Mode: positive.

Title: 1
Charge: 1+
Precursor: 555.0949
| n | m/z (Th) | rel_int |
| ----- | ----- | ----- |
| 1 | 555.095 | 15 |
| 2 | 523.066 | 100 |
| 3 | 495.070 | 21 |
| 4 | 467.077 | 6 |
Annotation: Tentative formulas, best first: C30H19O11+ 0.11. Observed at 13.8 min.

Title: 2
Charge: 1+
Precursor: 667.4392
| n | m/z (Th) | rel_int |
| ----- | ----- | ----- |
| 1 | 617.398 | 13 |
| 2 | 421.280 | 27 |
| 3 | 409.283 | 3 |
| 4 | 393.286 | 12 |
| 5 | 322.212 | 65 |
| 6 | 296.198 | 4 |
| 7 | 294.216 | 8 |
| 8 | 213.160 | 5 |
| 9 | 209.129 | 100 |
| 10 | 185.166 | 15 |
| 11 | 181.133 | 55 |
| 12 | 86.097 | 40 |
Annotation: Low-mass fragments fit 86.097 C5H12N+. Observed at 13.8 min.

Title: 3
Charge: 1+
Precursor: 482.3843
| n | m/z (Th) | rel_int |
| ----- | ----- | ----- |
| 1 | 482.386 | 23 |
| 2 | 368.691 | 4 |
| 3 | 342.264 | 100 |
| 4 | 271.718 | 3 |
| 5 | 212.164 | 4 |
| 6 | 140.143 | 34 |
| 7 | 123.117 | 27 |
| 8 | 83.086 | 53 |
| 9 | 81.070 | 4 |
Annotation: Tentative formulas, best first: C28H52NO5+ 0.89. If C28H52NO5+: fragment formulas: 342.264 C19H36NO4+, 140.143 C9H18N+, 123.117 C9H15+, 83.086 C6H11+, 81.070 C6H9+. Observed at 13.8 min.

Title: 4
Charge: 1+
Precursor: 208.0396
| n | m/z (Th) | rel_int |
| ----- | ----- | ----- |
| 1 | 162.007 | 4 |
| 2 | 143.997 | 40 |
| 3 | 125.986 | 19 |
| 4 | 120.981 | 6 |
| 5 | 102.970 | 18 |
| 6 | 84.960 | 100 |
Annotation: Reads as calcium adduct ion (CaC7H10N3O2+). Estimated probability 0.80. Observed at 13.8 min.

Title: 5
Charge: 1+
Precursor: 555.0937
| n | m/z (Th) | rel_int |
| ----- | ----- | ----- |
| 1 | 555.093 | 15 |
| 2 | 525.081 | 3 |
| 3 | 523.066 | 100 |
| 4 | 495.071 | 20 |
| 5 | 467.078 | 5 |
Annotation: Precursor loses CH4O to 523.066, C2H4O2 to 495.071. Tentative formulas, best first: C30H19O11+ 0.46. Observed at 13.9 min.

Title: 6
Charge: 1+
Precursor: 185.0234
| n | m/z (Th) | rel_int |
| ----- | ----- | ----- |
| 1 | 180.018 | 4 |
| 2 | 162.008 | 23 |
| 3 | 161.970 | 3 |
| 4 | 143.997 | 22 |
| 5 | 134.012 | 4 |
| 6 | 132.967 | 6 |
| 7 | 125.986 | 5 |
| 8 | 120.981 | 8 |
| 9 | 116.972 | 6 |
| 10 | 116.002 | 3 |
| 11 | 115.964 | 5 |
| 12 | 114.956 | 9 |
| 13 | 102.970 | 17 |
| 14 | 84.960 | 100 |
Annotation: Reads as calcium adduct ion (CaC5H9N2O3+). Estimated probability 0.93. Observed at 13.9 min.

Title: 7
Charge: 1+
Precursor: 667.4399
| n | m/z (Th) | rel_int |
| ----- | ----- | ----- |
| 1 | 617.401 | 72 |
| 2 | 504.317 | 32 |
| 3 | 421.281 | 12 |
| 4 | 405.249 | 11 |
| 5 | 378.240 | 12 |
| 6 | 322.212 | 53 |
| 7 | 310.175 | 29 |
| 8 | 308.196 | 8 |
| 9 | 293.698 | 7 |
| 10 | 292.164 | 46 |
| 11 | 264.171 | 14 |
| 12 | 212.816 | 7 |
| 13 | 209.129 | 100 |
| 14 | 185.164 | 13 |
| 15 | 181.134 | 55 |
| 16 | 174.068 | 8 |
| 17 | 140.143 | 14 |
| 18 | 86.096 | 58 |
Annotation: Low-mass fragments fit 140.143 C9H18N+, 86.096 C5H12N+. Observed at 13.9 min.

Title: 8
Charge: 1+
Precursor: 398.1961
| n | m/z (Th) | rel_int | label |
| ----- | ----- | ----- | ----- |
| 1 | 398.192 | 38 | C23H28NO5+ precursor |
| 2 | 366.170 | 16 | C22H24NO4+ |
| 3 | 348.161 | 19 | C22H22NO3+ |
| 4 | 338.175 | 21 | C21H24NO3+ |
| 5 | 330.150 | 57 | C22H20NO2+ |
| 6 | 320.163 | 69 | C18H24O5+• |
| 7 | 302.154 | 80 | C21H20NO+ |
| 8 | 287.131 | 39 | C20H17NO+• |
| 9 | 274.159 | 17 | C20H20N+ |
| 10 | 249.128 | 68 | C18H17O+ |
| 11 | 241.121 | 16 | C16H17O2+ |
| 12 | 213.128 | 17 | C15H17O+ |
| 13 | 185.096 | 16 | C13H13O+ |
| 14 | 157.102 | 63 | C12H13+ |
| 15 | 140.144 | 100 | C9H18N+ |
| 16 | 123.117 | 63 | C9H15+ |
| 17 | 84.081 | 14 | C5H10N+ |
| 18 | 81.070 | 48 | C6H9+ |
Annotation: Tentative composition C23H28NO5+. Estimated probability 0.76. Observed at 13.9 min.

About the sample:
Source: Fusarium culmorum
Mass spectrometer: Q-Exactive
Preparation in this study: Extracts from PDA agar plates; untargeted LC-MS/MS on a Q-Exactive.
Medium: PDA agar
Treatment: monoculture
Project: Fusarium - Serratia Interaction
Tags: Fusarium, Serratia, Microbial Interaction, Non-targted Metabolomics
